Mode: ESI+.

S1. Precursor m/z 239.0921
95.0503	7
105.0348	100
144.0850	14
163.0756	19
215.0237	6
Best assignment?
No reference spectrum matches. Formula candidates: C12H15O5+ (score 0.73, explains 74%). The first would be C12H14O5 as [M+H]+. Under C12H15O5+: fragments: 163.0756 C10H11O2+, 105.0348 C7H5O+, 95.0503 C6H7O+. Retention time: 0.8 min.

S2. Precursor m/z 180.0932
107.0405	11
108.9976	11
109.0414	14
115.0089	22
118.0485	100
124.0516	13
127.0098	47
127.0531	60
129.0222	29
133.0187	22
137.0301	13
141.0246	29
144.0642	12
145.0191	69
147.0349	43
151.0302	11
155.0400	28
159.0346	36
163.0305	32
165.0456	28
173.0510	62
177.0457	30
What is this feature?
Likely calcium adduct ion: CaC5H18NO3+. Retention time: 1.0 min.

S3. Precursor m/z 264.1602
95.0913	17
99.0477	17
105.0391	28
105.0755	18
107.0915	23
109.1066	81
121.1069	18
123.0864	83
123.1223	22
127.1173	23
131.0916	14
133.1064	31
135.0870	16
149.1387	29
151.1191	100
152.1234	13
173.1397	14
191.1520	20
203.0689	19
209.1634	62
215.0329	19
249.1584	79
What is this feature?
Best ion formula, uncertain: C15H22NO3+. This ion alone may not settle the call. Some main peaks are unassigned, so the spectrum may be mixed. Retention time: 3.4 min.

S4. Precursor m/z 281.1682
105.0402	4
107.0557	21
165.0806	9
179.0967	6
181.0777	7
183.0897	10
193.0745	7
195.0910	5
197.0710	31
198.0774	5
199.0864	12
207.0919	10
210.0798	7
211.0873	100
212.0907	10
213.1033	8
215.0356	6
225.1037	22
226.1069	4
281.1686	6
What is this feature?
Ion C18H21N2O+, likely [M+H]+ of C18H20N2O; structure open. Retention time: 4.1 min.
Peak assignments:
- 181.0777 = C12H9N2+ (C6H12O lost)
- 193.0745 = C13H9N2+ (C5H12O lost)
- 195.0910 = C13H11N2+ (C5H10O lost)
- 197.0710 = C12H9N2O+ (C6H12 lost)
- 199.0864 = C12H11N2O+ (C6H10 lost)
- 207.0919 = C14H11N2+ (C4H10O lost)
- 211.0873 = C13H11N2O+ (C5H10 lost)
- 213.1033 = C13H13N2O+ (C5H8 lost)
- 225.1037 = C14H13N2O+ (C4H8 lost)
- 281.1686 = precursor

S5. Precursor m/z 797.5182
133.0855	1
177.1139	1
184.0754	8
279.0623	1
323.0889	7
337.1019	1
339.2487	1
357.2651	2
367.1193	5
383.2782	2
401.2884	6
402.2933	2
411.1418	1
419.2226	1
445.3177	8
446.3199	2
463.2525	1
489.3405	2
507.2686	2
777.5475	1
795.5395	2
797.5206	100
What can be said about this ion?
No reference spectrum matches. No confident formula. Retention time: 8.7 min.

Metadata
Species: Homo sapiens
MS platform: maXis
Preparation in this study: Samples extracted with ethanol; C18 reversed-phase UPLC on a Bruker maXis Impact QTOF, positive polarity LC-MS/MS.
Material: oral cavity swab
Method: C18 RP-UPLC maXis Impact positive mode
Clinical group: healthy late preterm infant
MassIVE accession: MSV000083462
